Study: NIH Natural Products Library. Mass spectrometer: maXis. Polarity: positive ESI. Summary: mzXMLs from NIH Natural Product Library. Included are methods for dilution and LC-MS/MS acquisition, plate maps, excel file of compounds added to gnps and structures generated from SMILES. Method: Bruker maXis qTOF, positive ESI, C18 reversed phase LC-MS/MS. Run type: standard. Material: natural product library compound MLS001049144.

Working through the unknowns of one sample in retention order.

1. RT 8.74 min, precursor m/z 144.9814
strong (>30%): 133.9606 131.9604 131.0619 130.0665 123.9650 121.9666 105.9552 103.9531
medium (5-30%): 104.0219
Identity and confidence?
Likely inorganic or metal-containing ion.

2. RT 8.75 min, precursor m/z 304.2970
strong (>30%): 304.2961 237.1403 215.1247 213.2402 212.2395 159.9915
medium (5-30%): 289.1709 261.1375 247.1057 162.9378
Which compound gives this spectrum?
Ion formula probably C21H38N+. This scan alone may not settle the call. Much of the strong signal is not assigned to this ion.

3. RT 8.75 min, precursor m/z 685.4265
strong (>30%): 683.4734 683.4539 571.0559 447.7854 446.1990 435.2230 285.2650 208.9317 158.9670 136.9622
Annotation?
Ion formula probably C42H63NaO4P+. Another ion of the same compound would help confirm this.

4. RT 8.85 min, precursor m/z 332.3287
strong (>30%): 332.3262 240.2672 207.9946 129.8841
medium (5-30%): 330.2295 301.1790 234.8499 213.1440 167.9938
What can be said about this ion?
Tentatively Benzyl-dimethyl-tetradecylammonium, CCCCCCCCCCCCCC[N+](C)(C)Cc1ccccc1 or a related isomer (C23H42N, [M]+).

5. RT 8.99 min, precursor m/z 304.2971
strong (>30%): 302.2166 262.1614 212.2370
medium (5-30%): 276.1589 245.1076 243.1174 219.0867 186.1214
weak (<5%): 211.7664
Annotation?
Ion formula probably C21H38N+. This scan alone may not settle the call.

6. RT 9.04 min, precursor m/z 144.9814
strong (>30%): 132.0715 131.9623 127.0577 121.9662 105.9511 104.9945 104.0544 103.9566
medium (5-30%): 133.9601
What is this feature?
Ion formula probably C5H2N2NaS+. This scan alone may not settle the call. Much of the strong signal is not assigned to this ion.

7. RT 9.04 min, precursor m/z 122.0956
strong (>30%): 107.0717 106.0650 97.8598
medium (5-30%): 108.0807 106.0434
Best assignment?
Tentatively N,N-Dimethylaniline, CN(C)c1ccccc1 or a related isomer (C8H11N, [M+H]+).
Possible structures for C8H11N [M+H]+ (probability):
- 0.49 N,N-Dimethylaniline, CN(C)c1ccccc1
- 0.51 other
Fragment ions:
- 108.0807 C7H10N+ (loss of CH2)
- 106.0650 C7H8N+ (loss of CH4)

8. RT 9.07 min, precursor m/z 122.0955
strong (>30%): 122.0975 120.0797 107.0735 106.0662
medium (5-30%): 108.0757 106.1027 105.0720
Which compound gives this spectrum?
[M+H]+ of C8H11N; best candidate, uncertain: N,N-Dimethylaniline, CN(C)c1ccccc1. Likely class: Pyridines and derivatives.
Possible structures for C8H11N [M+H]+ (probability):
- 0.58 N,N-Dimethylaniline, CN(C)c1ccccc1
- 0.05 2,4,6-Trimethylpyridine, Cc1cc(C)nc(C)c1
- 0.37 other
Fragment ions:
- 122.0975 C8H12N+ (precursor)
- 106.0662 C7H8N+ (loss of CH4)
- 105.0720 C8H9+ (loss of NH3)

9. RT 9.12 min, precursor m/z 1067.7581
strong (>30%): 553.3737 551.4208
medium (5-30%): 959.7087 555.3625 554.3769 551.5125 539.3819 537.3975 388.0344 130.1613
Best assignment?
By mass alone: 130.1613 C8H20N+.

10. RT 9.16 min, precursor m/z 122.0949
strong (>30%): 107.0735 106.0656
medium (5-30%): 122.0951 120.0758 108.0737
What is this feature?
[M+H]+ of C8H11N; best candidate, uncertain: N,N-Dimethylaniline, CN(C)c1ccccc1. Likely class: Pyridines and derivatives.
Possible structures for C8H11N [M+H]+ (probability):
- 0.59 N,N-Dimethylaniline, CN(C)c1ccccc1
- 0.05 2,4,6-Trimethylpyridine, Cc1cc(C)nc(C)c1
- 0.36 other
Fragment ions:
- 122.0951 C8H12N+ (precursor)
- 106.0656 C7H8N+ (loss of CH4)

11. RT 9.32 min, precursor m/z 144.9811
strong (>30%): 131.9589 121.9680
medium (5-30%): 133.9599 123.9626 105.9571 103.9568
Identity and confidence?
Likely inorganic or metal-containing ion.

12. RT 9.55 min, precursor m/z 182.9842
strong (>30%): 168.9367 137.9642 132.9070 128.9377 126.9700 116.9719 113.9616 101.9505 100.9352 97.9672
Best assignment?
Likely inorganic or metal-containing ion. This scan alone may not settle the call.
